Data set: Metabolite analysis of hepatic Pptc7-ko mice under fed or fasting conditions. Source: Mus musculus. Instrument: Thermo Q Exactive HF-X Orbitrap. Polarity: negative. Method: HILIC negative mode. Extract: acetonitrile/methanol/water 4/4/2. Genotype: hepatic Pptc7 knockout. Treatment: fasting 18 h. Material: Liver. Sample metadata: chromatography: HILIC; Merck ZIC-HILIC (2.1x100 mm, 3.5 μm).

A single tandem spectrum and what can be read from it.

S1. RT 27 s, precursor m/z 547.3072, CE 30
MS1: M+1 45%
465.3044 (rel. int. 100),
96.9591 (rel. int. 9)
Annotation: Ion formula probably C29H48NaO6S-. Another ion of the same compound would help confirm this.
